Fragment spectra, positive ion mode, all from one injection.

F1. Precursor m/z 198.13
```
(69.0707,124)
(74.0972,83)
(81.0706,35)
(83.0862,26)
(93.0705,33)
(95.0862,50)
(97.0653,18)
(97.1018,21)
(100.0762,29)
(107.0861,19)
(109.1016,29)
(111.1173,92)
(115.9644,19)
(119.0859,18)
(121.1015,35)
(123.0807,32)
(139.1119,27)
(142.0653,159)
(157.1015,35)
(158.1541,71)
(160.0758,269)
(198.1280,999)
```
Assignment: Low-mass fragments fit 157.1015 C12H13+, 121.1015 C9H13+, 119.0859 C9H11+, 111.1173 C8H15+, 109.1016 C8H13+, 107.0861 C8H11+, 97.1018 C7H13+, 95.0862 C7H11+, 93.0705 C7H9+. Eluted at 2318 s.

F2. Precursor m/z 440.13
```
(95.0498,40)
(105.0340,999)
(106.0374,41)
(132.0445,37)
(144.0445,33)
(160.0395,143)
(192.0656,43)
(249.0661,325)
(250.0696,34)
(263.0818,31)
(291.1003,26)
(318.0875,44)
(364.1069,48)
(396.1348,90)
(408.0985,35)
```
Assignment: No annotation. Eluted at 2317 s.

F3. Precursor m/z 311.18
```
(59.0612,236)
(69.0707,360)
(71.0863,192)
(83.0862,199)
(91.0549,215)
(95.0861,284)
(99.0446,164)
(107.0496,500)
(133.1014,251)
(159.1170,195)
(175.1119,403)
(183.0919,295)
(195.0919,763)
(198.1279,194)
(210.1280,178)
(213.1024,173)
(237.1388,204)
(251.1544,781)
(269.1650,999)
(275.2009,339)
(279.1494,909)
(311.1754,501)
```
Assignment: Low-mass fragments fit 159.1170 C12H15+, 133.1014 C10H13+, 107.0496 C7H7O+, 99.0446 C5H7O2+, 95.0861 C7H11+, 91.0549 C7H7+. Eluted at 2318 s.

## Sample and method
Sample origin: Aspergillus terreus
Mass spectrometer: Q Exactive
Study design: Fungal artificial chromosome mass spectrometry (FAC-MS) study in which Aspergillus species extracts are used to detect metabolites from heterologously expressed biosynthetic gene clusters. Runs cover A. aculeatus, A. terreus and A. wentii, four each.
Project: FAC-MS A terreus
